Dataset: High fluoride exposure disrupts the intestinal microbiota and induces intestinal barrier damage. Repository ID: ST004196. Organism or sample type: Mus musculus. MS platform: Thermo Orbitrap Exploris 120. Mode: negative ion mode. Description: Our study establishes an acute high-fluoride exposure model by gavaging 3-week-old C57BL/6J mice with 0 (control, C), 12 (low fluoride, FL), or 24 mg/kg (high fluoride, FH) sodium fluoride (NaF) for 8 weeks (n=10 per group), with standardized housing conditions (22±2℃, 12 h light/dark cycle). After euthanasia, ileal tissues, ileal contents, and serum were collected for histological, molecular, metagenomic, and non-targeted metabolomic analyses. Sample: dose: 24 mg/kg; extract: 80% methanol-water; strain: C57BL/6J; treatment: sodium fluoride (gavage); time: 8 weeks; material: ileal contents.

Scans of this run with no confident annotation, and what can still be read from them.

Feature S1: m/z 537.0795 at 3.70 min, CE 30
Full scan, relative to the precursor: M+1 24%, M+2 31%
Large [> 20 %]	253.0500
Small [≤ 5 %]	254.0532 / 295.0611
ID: [M+Cl]- of C24H22O12; a weak lead is Malonyldaidzin, O=C(O)CC(=O)OCC1OC(Oc2ccc3c(=O)c(-c4ccc(O)cc4)coc3c2)C(O)C(O)C1O or something close to it.
Ranked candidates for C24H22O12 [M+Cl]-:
  Malonyldaidzin, O=C(O)CC(=O)OCC1OC(Oc2ccc3c(=O)c(-c4ccc(O)cc4)coc3c2)C(O)C(O)C1O, p=24%
  O=C(O)CC(=O)OCC1OC(Oc2cc(O)c3c(=O)cc(-c4ccccc4)oc3c2)C(O)C(O)C1O, p=4%
  none of these, p=72%
Assigned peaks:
  253.0500 = C15H9O4-

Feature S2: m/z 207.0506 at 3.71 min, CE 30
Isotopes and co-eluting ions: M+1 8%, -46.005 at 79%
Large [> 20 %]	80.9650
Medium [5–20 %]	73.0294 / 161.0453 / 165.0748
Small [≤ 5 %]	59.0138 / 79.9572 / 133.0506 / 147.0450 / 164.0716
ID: The ion is C7H11O7-. Some main peaks are unassigned, so the spectrum may be mixed.

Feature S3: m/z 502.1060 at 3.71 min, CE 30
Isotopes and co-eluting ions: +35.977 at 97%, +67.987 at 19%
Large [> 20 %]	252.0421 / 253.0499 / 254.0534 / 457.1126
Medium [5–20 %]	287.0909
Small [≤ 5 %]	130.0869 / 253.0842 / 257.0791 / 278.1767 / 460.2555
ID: Ion C24H21O12-, likely [M-H]- of C24H22O12; structure open. What was isolated is the M+1 isotope of that ion.

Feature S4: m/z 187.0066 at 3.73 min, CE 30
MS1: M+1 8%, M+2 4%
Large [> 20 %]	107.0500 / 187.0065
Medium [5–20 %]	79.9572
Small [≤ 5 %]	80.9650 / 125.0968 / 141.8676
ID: [M-H]- of C7H8O4S, probably p-Cresol sulfate, Cc1ccc(OS(=O)(=O)O)cc1. Class: Organic sulfuric acids and derivatives.
Ranked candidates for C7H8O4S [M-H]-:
  p-Cresol sulfate, Cc1ccc(OS(=O)(=O)O)cc1, p=73%
  o-cresol sulfate, Cc1ccccc1OS(=O)(=O)O, p=5%
  none of these, p=22%
Assigned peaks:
  80.9650 = HO3S- (loss of C7H6O)
  107.0500 = C7H7O- (loss of SO3)
  187.0065 = precursor

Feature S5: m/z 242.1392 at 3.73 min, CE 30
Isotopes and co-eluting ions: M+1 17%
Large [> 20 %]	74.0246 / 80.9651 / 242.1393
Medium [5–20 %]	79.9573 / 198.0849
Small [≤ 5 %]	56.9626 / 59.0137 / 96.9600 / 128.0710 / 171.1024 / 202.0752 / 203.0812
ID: Tentative composition C12H20NO4-. A better scan would help confirm this.
Assigned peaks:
  74.0246 = C2H4NO2- (loss of C10H16O2)
  242.1393 = precursor

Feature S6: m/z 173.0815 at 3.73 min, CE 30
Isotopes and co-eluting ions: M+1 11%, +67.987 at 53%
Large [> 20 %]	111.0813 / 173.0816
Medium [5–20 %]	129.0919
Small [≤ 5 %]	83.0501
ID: [M-H]- of C8H14O4, probably Suberic acid, O=C(O)CCCCCCC(=O)O.
Ranked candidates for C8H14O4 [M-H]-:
  Suberic acid, O=C(O)CCCCCCC(=O)O, p=82%
  none of these, p=18%
Assigned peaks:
  111.0813 = C7H11O- (loss of CH2O3)
  129.0919 = C7H13O2- (loss of CO2)
  173.0816 = precursor

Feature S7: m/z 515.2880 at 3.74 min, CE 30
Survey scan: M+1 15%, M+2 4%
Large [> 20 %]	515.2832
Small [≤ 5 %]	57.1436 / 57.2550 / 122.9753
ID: Tentative composition C26H44NO7S-. What was isolated is the M+1 isotope of that ion.

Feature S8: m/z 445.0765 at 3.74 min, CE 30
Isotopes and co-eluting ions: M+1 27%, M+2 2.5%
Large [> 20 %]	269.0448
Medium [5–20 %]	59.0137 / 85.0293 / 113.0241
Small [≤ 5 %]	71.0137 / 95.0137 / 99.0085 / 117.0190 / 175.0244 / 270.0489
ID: Likely apigenin-7-O-glucuronide, O=C(O)C1OC(Oc2cc(O)c3c(=O)cc(-c4ccc(O)cc4)oc3c2)C(O)C(O)C1O or a close isomer (C21H18O11, [M-H]-).
Ranked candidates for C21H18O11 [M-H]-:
  5,7,2'-Trihydroxyflavone 7-glucuronide, O=C(O)C1OC(Oc2cc(O)c3c(=O)cc(-c4ccccc4O)oc3c2)C(O)C(O)C1O, p=20%
  apigenin-7-O-glucuronide, O=C(O)C1OC(Oc2cc(O)c3c(=O)cc(-c4ccc(O)cc4)oc3c2)C(O)C(O)C1O, p=13%
  O=C(O)C1OC(Oc2cc(O)c3c(=O)c(-c4ccc(O)cc4)coc3c2)C(O)C(O)C1O, p=3%
  none of these, p=64%
Assigned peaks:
  59.0137 = C2H3O2-
  85.0293 = C4H5O2-
  113.0241 = C5H5O3-
  269.0448 = C15H9O5- (loss of C6H8O6)
